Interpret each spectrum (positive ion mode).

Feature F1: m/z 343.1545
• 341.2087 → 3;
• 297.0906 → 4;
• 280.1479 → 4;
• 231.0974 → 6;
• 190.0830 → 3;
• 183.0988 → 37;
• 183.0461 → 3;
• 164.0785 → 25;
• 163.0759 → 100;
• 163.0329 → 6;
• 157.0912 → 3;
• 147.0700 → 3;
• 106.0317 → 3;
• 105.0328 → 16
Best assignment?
Peaks explained: 163.0759 C10H11O2+, 105.0328 C7H5O+. Tentatively Di(propylene glycol) dibenzoate, CC(COCC(C)OC(=O)c1ccccc1)OC(=O)c1ccccc1 (C20H22O5, [M+H]+). Estimated probability 0.55. Elutes at 1.3 min.
Chance of each structure for C20H22O5 [M+H]+: Di(propylene glycol) dibenzoate, CC(COCC(C)OC(=O)c1ccccc1)OC(=O)c1ccccc1 (55%); 2-(2-benzoyloxypropoxy)propyl benzoate, CC(COC(=O)c1ccccc1)OCC(C)OC(=O)c1ccccc1 (20%); 3-(3-benzoyloxypropoxy)propyl benzoate, O=C(OCCCOCCCOC(=O)c1ccccc1)c1ccccc1 (6%); 2-(1-benzoyloxypropan-2-yloxy)propyl benzoate, CC(COC(=O)c1ccccc1)OC(C)COC(=O)c1ccccc1 (6%); something else (13%)

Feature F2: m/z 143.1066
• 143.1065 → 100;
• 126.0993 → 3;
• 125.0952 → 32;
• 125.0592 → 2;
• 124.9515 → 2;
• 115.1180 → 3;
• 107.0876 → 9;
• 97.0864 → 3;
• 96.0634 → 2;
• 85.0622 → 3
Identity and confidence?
C8H15O2+; most likely C8H14O2 as [M+H]+. No structure assigned. This scan alone may not settle the call. Estimated probability 0.90. Elutes at 1.4 min.
Chance of each structure for C8H14O2 [M+H]+: gamma-Octanolactone, CCCCC1CCC(=O)O1 (14%); CCCC1CCCC(=O)O1 (9%); something else (77%)

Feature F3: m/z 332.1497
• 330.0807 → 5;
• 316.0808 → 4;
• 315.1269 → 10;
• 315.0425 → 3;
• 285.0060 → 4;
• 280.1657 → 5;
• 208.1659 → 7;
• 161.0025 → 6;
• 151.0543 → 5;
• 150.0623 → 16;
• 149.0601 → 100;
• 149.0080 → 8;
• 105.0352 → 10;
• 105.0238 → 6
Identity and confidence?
Assigned ions: 151.0543 C12H7+, 149.0601 C9H9O2+, 105.0352 C7H5O+. Ion formula probably C18H22NO5+. Estimated probability 0.77. Elutes at 1.5 min.
Chance of each structure for C18H18O5 [M+NH4]+: Diethylene glycol dibenzoate, O=C(OCCOCCOC(=O)c1ccccc1)c1ccccc1 (29%); something else (71%)

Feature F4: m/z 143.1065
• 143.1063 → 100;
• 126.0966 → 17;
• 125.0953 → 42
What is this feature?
Precursor loses H2O to 125.0953. C8H15O2+; most likely C8H14O2 as [M+H]+. No structure assigned. Estimated probability 0.80. Elutes at 1.6 min.
Chance of each structure for C8H14O2 [M+H]+: CCCC1CCCC(=O)O1 (12%); gamma-Octanolactone, CCCCC1CCC(=O)O1 (6%); 1-(2-methyloxolan-2-yl)propan-1-one, CCC(=O)C1(C)CCCO1 (4%); 4,5,6-trimethyloxan-2-one, CC1CC(=O)OC(C)C1C (4%); 2-ethyl-2-methyloxan-3-one, CCC1(C)OCCCC1=O (3%); something else (71%)

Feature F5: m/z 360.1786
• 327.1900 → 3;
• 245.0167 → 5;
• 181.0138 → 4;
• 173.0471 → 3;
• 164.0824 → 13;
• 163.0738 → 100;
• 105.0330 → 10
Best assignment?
Fragments: 163.0738 C10H11O2+, 105.0330 C7H5O+. Tentatively Di(propylene glycol) dibenzoate, CC(COCC(C)OC(=O)c1ccccc1)OC(=O)c1ccccc1 (C20H22O5, [M+NH4]+). Likely class: Benzene and substituted derivatives. Estimated probability 0.61. Elutes at 1.6 min.
Chance of each structure for C20H22O5 [M+NH4]+: Di(propylene glycol) dibenzoate, CC(COCC(C)OC(=O)c1ccccc1)OC(=O)c1ccccc1 (61%); 2-(2-benzoyloxypropoxy)propyl benzoate, CC(COC(=O)c1ccccc1)OCC(C)OC(=O)c1ccccc1 (14%); 2-(1-benzoyloxypropan-2-yloxy)propyl benzoate, CC(COC(=O)c1ccccc1)OC(C)COC(=O)c1ccccc1 (6%); 3-(3-benzoyloxypropoxy)propyl benzoate, O=C(OCCCOCCCOC(=O)c1ccccc1)c1ccccc1 (4%); something else (15%)

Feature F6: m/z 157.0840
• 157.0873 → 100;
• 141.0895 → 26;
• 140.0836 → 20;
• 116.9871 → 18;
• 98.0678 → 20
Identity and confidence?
Ion formula probably C8H13O3+. This scan alone may not settle the call. Elutes at 1.6 min.

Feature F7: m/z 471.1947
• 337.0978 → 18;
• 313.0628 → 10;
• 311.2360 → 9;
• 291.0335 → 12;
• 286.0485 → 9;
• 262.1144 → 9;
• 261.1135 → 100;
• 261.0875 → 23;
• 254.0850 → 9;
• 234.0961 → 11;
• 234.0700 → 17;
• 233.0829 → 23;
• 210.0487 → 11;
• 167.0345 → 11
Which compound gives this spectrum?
C24H32NaO8+; most likely C24H32O8 as [M+Na]+. No structure assigned. This scan alone may not settle the call. Estimated probability 0.76. Elutes at 1.6 min.

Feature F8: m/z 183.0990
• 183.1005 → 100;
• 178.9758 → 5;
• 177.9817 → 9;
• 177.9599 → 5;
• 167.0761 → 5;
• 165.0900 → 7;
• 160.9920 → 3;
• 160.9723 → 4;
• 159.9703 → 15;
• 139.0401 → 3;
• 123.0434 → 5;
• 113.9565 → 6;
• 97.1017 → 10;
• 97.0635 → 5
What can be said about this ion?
Reads as inorganic or metal-containing ion. This scan alone may not settle the call. Estimated probability 0.78. Elutes at 1.6 min.

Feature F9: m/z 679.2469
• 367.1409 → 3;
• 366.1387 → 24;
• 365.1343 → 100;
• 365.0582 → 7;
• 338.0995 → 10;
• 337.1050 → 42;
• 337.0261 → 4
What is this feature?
Ion formula probably C35H35N8O5S+. This scan alone may not settle the call. Estimated probability 0.63. Elutes at 1.6 min.
Chance of each structure for C35H34N8O5S [M+H]+: [C-]#[N+]C(=Cc1cc2c(s1)-c1ccc(N(C)CCOC(=O)NCc3ccc(COc4nc(N)nc5nc[nH]c45)cc3)cc1C2(C)C)C(=O)OC (19%); COC(=O)C(C#N)=Cc1cc2c(s1)-c1ccc(N(C)CCOC(=O)NCc3ccc(COc4nc(N)nc5nc[nH]c45)cc3)cc1C2(C)C (6%); something else (75%)

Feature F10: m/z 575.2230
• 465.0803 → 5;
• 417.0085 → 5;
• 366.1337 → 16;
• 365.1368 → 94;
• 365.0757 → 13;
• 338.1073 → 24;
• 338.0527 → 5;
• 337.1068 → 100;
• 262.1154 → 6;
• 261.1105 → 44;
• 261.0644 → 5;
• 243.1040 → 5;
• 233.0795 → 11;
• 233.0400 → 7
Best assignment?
C31H36NaO9+; most likely C31H36O9 as [M+Na]+. No structure assigned. Estimated probability 0.77. Elutes at 1.6 min.

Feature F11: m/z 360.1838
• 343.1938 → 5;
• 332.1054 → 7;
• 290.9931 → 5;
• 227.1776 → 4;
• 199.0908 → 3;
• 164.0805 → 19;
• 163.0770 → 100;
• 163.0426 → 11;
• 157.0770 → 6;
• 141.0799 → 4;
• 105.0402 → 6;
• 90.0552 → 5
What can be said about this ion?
Ion formula probably C20H26NO5+. This scan alone may not settle the call. Estimated probability 0.87. Elutes at 1.6 min.
Chance of each structure for C20H22O5 [M+NH4]+: Di(propylene glycol) dibenzoate, CC(COCC(C)OC(=O)c1ccccc1)OC(=O)c1ccccc1 (24%); something else (76%)

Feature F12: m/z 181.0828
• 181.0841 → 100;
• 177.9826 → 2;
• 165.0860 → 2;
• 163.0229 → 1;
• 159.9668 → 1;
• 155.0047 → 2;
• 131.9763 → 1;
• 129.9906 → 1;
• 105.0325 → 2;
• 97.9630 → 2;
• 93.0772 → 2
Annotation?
Ion formula probably C8H14NaO3+. This ion alone may not settle the call. Elutes at 1.6 min.

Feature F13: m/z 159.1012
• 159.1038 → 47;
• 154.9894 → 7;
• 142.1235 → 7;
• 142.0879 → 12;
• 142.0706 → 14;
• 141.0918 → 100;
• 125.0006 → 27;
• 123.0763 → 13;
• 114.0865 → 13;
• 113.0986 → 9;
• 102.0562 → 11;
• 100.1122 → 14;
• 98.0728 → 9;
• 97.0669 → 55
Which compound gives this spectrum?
Precursor loses H2O to 141.0918. C8H15O3+; most likely C8H14O3 as [M+H]+. No structure assigned. Elutes at 1.6 min.

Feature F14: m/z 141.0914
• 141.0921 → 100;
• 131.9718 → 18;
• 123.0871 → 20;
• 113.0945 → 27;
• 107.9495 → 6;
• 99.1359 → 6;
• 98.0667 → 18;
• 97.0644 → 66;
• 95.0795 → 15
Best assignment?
Main product ions: 113.0945 C7H13O+, 97.0644 C6H9O+. Ion formula probably C8H13O2+. Estimated probability 0.60. Elutes at 1.6 min.

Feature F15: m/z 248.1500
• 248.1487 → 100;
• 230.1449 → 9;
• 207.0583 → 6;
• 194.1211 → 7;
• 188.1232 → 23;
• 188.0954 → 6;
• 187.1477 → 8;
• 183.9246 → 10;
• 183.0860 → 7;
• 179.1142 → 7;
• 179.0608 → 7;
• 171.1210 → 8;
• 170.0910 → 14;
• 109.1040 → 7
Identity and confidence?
Ion formula probably C11H22NO5+. This scan alone may not settle the call. Elutes at 1.7 min.

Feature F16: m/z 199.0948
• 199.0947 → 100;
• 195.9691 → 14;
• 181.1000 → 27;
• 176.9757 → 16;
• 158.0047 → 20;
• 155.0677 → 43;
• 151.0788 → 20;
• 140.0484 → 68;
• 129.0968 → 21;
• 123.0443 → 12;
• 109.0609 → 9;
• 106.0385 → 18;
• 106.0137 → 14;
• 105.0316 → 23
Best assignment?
Ion formula probably C10H15O4+. This scan alone may not settle the call. Elutes at 1.7 min.

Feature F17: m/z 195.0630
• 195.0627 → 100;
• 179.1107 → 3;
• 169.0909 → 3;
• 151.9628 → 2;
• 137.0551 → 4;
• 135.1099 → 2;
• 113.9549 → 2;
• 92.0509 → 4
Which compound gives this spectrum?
Ion formula probably C8H12NaO4+. This scan alone may not settle the call. Elutes at 1.7 min.

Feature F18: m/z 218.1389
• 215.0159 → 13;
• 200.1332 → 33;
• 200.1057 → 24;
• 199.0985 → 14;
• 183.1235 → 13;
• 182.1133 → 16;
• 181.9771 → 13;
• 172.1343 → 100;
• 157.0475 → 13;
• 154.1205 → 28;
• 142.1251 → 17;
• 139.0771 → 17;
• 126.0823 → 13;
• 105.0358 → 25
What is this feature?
Precursor loses CH2O2 to 172.1343. Elutes at 1.8 min.

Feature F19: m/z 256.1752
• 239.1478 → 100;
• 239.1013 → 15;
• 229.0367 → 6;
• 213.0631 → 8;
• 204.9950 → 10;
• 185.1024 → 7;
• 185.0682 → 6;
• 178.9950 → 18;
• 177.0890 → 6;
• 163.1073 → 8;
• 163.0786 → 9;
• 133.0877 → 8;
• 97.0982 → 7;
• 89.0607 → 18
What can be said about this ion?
Precursor loses NH3 to 239.1478. Ion formula probably C10H26NO6+. This ion alone may not settle the call. Estimated probability 0.69. Elutes at 1.8 min.

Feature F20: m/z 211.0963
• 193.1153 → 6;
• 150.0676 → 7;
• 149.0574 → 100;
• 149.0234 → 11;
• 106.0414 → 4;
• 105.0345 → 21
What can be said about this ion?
The ion is C11H15O4+. This scan alone may not settle the call. Much of the strong signal is not assigned to this ion. Elutes at 1.8 min.

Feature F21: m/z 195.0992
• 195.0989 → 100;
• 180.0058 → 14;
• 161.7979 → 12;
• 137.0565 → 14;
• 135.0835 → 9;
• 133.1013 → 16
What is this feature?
Ion formula probably C9H16NaO3+. This scan alone may not settle the call. Elutes at 1.8 min.

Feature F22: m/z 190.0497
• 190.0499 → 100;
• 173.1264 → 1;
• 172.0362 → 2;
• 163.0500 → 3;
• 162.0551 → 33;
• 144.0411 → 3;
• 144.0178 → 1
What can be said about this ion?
Precursor loses CO to 162.0551. C10H8NO3+; most likely C10H7NO3 as [M+H]+. No structure assigned. This scan alone may not settle the call. Estimated probability 0.91. Elutes at 1.8 min.
Chance of each structure for C10H7NO3 [M+H]+: Kynurenic acid, O=C(O)c1cc(=O)c2ccccc2[nH]1 (25%); 8-hydroxy-2-quinolinecarboxylic acid, O=C(O)c1ccc2cccc(O)c2n1 (7%); something else (68%)

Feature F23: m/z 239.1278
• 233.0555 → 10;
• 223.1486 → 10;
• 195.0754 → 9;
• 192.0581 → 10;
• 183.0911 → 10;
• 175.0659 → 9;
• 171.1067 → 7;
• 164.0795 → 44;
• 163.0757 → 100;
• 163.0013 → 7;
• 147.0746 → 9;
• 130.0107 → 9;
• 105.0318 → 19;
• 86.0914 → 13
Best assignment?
C13H19O4+; most likely C13H18O4 as [M+H]+. No structure assigned. This scan alone may not settle the call. Estimated probability 0.84. Elutes at 1.8 min.
Chance of each structure for C13H18O4 [M+H]+: 1-(2-hydroxypropoxy)propan-2-yl benzoate, CC(O)COCC(C)OC(=O)c1ccccc1 (29%); 1-(1-hydroxypropan-2-yloxy)propan-2-yl benzoate, CC(CO)OCC(C)OC(=O)c1ccccc1 (6%); something else (65%)

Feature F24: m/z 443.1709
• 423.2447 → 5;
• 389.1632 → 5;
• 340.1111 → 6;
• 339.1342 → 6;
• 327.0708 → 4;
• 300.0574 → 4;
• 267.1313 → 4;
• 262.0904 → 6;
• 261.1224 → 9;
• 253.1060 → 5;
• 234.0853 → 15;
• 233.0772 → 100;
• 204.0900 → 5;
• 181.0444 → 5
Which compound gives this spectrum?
Ion formula probably C22H28NaO8+. This scan alone may not settle the call. Estimated probability 0.67. Elutes at 1.8 min.

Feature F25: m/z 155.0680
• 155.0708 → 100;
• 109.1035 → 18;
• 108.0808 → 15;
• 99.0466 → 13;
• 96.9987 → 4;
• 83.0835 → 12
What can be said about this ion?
Ion formula probably C8H11O3+. This scan alone may not settle the call. Elutes at 1.9 min.

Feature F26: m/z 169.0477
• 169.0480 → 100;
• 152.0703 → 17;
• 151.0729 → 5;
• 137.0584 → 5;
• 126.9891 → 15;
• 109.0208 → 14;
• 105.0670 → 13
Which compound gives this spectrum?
Ion formula probably C8H9O4+. This scan alone may not settle the call. Elutes at 1.9 min.

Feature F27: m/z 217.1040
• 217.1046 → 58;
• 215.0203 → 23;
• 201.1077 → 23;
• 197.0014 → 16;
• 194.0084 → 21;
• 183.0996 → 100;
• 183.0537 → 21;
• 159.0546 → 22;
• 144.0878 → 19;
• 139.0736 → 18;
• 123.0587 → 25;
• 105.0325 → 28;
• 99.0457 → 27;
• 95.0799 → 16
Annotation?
Low-mass fragments fit 99.0457 C5H7O2+. Elutes at 1.9 min.

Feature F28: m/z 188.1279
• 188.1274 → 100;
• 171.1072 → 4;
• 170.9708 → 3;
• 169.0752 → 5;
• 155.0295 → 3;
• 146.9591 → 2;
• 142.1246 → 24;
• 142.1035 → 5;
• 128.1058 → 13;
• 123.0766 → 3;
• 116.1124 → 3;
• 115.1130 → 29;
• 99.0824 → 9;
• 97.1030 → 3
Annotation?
The ion is C9H18NO3+. This scan alone may not settle the call. Elutes at 2.0 min.

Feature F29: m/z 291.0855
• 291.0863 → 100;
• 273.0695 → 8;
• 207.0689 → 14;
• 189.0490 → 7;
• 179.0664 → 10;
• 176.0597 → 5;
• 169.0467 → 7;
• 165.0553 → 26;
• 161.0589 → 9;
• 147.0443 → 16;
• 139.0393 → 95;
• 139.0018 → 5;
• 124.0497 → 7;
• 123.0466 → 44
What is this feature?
C15H15O6+; most likely C15H14O6 as [M+H]+. No structure assigned. This scan alone may not settle the call. Estimated probability 0.83. Elutes at 2.0 min.
Chance of each structure for C15H14O6 [M+H]+: epicatechin, Oc1cc(O)c2c(c1)OC(c1ccc(O)c(O)c1)C(O)C2 (21%); 3`,4,4`,5,7-Pentahydroxyflavan, Oc1cc(O)c2c(c1)OC(c1ccc(O)c(O)c1)CC2O (4%); Oc1cc(C2Oc3cccc(O)c3CC2O)cc(O)c1O (3%); something else (72%)

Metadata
Organism: Homo sapiens
Instrument: maXis
Study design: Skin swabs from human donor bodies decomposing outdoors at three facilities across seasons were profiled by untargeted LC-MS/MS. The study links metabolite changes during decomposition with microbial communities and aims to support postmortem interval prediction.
Clinical group: deceased
Treatment: decomposition of donor body outdoors
Method: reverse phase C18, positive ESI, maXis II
Material: skin swab
Extract: 80% methanol
Data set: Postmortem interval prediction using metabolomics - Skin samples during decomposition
